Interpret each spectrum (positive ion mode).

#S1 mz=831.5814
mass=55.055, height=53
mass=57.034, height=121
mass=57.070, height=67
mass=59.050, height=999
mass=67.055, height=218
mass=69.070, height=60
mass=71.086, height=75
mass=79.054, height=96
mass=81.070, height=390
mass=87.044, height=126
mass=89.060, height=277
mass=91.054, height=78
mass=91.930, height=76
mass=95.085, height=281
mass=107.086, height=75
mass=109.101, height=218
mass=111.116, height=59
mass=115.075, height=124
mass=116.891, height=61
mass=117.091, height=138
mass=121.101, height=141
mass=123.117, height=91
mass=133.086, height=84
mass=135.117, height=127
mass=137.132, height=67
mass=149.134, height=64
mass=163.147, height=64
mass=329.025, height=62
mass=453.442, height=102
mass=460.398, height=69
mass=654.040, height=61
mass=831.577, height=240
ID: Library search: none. No formula scored well. Fragments with one fitting formula: 163.147 C12H19+, 137.132 C10H17+, 135.117 C10H15+, 123.117 C9H15+, 121.101 C9H13+, 115.075 C6H11O2+, 111.116 C8H15+, 109.101 C8H13+, 107.086 C8H11+, 95.085 C7H11+, 91.054 C7H7+, 89.060 C4H9O2+, 87.044 C4H7O2+, 81.070 C6H9+, 79.054 C6H7+, 71.086 C5H11+, 69.070 C5H9+, 67.055 C5H7+, 59.050 C3H7O+, 57.070 C4H9+, 57.034 C3H5O+, 55.055 C4H7+. Commonly read as 89.060 (polyethylene glycol unit), though other structures fit. tR 9.1 min.

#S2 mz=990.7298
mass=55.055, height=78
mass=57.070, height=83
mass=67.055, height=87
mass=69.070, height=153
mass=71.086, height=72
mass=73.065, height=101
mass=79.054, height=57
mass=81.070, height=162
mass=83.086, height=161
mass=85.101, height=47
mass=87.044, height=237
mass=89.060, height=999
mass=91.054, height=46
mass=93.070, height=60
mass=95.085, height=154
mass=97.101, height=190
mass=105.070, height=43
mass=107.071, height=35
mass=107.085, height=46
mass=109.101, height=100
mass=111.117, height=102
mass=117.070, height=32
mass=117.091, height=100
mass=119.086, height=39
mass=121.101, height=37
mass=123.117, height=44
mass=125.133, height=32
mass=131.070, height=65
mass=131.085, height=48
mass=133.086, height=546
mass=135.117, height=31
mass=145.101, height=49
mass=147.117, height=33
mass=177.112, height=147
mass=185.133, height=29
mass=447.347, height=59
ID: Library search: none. No formula scored well. Fragments with one fitting formula: 131.070 C6H11O3+, 117.091 C6H13O2+, 111.117 C8H15+, 109.101 C8H13+, 97.101 C7H13+, 95.085 C7H11+, 93.070 C7H9+, 89.060 C4H9O2+, 87.044 C4H7O2+, 83.086 C6H11+, 81.070 C6H9+, 79.054 C6H7+, 73.065 C4H9O+, 71.086 C5H11+, 69.070 C5H9+, 67.055 C5H7+, 57.070 C4H9+, 55.055 C4H7+. Commonly read as 89.060 (polyethylene glycol unit), though other structures fit. tR 8.2 min.

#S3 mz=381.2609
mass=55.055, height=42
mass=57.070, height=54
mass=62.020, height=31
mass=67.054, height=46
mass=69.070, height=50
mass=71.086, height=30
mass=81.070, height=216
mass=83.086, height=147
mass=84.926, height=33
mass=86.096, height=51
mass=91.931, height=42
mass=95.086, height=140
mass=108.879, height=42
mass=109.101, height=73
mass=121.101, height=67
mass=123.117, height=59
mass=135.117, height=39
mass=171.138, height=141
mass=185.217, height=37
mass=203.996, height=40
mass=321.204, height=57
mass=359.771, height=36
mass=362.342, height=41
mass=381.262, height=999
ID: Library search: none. No formula scored well. Fragments with one fitting formula: 171.138 C10H19O2+, 135.117 C10H15+, 123.117 C9H15+, 121.101 C9H13+, 109.101 C8H13+, 95.086 C7H11+, 86.096 C5H12N+, 83.086 C6H11+, 81.070 C6H9+, 71.086 C5H11+, 69.070 C5H9+, 67.054 C5H7+, 57.070 C4H9+, 55.055 C4H7+. Commonly read as 86.096 (leucine or isoleucine immonium), though other structures fit. tR 8.3 min.

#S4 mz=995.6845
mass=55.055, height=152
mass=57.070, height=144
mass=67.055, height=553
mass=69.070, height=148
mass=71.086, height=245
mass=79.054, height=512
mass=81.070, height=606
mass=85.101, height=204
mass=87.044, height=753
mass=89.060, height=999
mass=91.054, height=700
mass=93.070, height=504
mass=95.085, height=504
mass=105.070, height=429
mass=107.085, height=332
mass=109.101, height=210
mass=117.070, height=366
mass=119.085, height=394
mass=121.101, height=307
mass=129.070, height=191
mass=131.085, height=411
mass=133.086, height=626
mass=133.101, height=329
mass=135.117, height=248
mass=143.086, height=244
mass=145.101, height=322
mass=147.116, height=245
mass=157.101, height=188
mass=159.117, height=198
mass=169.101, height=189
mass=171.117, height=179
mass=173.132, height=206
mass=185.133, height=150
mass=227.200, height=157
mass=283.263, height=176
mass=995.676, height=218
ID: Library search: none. No formula scored well. Fragments with one fitting formula: 173.132 C13H17+, 171.117 C13H15+, 169.101 C13H13+, 159.117 C12H15+, 157.101 C12H13+, 147.116 C11H15+, 145.101 C11H13+, 143.086 C11H11+, 135.117 C10H15+, 131.085 C10H11+, 129.070 C10H9+, 121.101 C9H13+, 119.085 C9H11+, 117.070 C9H9+, 109.101 C8H13+, 107.085 C8H11+, 105.070 C8H9+, 95.085 C7H11+, 93.070 C7H9+, 91.054 C7H7+, 89.060 C4H9O2+, 87.044 C4H7O2+, 85.101 C6H13+, 81.070 C6H9+, 79.054 C6H7+, 71.086 C5H11+, 69.070 C5H9+, 67.055 C5H7+, 57.070 C4H9+, 55.055 C4H7+. Commonly read as 91.054 (benzyl or tropylium), 89.060 (polyethylene glycol unit), though other structures fit. tR 8.2 min.

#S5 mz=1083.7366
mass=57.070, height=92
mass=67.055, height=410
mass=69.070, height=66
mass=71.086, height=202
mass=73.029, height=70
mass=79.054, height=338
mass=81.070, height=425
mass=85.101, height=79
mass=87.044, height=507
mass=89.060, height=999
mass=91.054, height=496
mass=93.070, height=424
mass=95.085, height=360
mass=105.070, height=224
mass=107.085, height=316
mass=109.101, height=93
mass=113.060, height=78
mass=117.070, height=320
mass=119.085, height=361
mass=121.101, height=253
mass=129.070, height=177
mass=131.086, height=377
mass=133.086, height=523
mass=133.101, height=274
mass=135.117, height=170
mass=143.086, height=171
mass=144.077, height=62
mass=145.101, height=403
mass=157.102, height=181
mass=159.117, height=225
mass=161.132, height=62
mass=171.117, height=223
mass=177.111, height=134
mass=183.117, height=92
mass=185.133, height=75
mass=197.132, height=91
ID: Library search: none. No formula scored well. Fragments with one fitting formula: 171.117 C13H15+, 159.117 C12H15+, 157.102 C12H13+, 145.101 C11H13+, 143.086 C11H11+, 135.117 C10H15+, 131.086 C10H11+, 129.070 C10H9+, 121.101 C9H13+, 119.085 C9H11+, 117.070 C9H9+, 113.060 C6H9O2+, 109.101 C8H13+, 107.085 C8H11+, 105.070 C8H9+, 95.085 C7H11+, 93.070 C7H9+, 91.054 C7H7+, 89.060 C4H9O2+, 87.044 C4H7O2+, 85.101 C6H13+, 81.070 C6H9+, 79.054 C6H7+, 73.029 C3H5O2+, 71.086 C5H11+, 69.070 C5H9+, 67.055 C5H7+, 57.070 C4H9+. Commonly read as 91.054 (benzyl or tropylium), 89.060 (polyethylene glycol unit), though other structures fit. tR 8.2 min.

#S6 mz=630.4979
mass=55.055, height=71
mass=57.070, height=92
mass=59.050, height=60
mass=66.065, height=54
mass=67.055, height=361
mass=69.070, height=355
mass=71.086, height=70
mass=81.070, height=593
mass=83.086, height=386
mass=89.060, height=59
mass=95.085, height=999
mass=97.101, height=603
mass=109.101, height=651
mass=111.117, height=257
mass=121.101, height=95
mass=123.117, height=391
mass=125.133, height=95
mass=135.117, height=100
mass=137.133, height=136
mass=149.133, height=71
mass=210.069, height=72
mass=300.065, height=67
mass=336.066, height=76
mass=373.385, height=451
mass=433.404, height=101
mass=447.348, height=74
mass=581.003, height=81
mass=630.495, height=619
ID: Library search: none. Formula candidates: C41H64N3O2+ (88% of fragment height). Fragments with one fitting formula: 149.133 C11H17+, 137.133 C10H17+, 135.117 C10H15+, 125.133 C9H17+, 123.117 C9H15+, 121.101 C9H13+, 111.117 C8H15+, 109.101 C8H13+, 97.101 C7H13+, 95.085 C7H11+, 89.060 C4H9O2+, 83.086 C6H11+, 81.070 C6H9+, 71.086 C5H11+, 69.070 C5H9+, 67.055 C5H7+, 59.050 C3H7O+, 57.070 C4H9+, 55.055 C4H7+. tR 9.3 min.

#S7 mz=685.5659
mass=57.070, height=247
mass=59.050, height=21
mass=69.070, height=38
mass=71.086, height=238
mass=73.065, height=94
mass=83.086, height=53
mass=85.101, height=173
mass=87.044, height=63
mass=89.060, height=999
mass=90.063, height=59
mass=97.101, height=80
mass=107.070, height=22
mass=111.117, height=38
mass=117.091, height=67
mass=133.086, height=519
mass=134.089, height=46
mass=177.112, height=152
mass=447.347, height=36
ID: Tentatively CCCCCCCCCCCCOCC(C)OCC(C)OCC(C)OCC(C)OCC(C)OCC(C)OCCOCCOCCO or a related isomer (C36H74O10, [M+NH4]+). Likely class: Organooxygen compounds. The selected precursor is its M+1 isotope peak. Estimated probability 0.51. tR 8.9 min.

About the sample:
Source: Homo sapiens
Acquired on: Q Exactive
Study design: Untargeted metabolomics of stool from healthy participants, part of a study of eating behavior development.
Material: stool
Method: C18 RP-UHPLC, Q Exactive, positive mode
Clinical group: healthy
Extract: ethanol-water (9:1)
Title: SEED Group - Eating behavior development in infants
